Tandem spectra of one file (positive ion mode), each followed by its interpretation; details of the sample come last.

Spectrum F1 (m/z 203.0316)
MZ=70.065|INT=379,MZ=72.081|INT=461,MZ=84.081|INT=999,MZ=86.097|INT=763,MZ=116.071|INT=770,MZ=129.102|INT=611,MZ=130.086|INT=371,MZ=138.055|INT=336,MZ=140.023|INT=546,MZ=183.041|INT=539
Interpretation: Low-mass fragments fit 70.065 C4H8N+. Possible markers: 70.065 (proline immonium). No formula scored well. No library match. Observed at 18 s.

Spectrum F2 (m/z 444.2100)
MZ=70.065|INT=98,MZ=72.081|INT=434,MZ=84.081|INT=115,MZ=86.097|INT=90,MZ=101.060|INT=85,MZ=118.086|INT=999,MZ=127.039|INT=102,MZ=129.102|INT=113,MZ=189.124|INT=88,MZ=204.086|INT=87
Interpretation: Low-mass fragments fit 118.086 C5H12NO2+, 86.097 C5H12N+, 84.081 C5H10N+, 72.081 C4H10N+, 70.065 C4H8N+. No formula scored well. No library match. Observed at 22 s.

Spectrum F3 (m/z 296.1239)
MZ=84.081|INT=449 [C5H10N+],MZ=85.040|INT=760 [C3H5N2O+],MZ=87.055|INT=703 [C3H7N2O+],MZ=136.076|INT=999 [C8H10NO+],MZ=165.055|INT=878 [C9H9O3+],MZ=182.081|INT=745 [C9H12NO3+],MZ=216.066|INT=853 [C12H10NO3+ (loss of CH8N2O2)],MZ=237.087|INT=538 [C11H13N2O4+ (loss of C2H5NO)],MZ=262.071|INT=691,MZ=279.097|INT=298 [C13H15N2O5+ (loss of NH3)]
Interpretation: [M+H]+ of C13H17N3O5; a weak lead is Asparaginyl-Tyrosine, NC(=O)CC(N)C(=O)NC(Cc1ccc(O)cc1)C(=O)O or something close to it. Class: Carboxylic acids and derivatives. Estimated probability 0.60. Observed at 28 s.
Ranked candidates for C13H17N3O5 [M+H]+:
  Asparaginyl-Tyrosine, NC(=O)CC(N)C(=O)NC(Cc1ccc(O)cc1)C(=O)O: 60%
  other: 40%

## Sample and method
Organism: Rattus norvegicus
Instrument: Q Exactive
Preparation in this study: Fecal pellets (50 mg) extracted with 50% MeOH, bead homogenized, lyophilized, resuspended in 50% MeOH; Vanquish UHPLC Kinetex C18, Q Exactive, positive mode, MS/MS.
Sample: material: feces
Title: ONR RatStudy
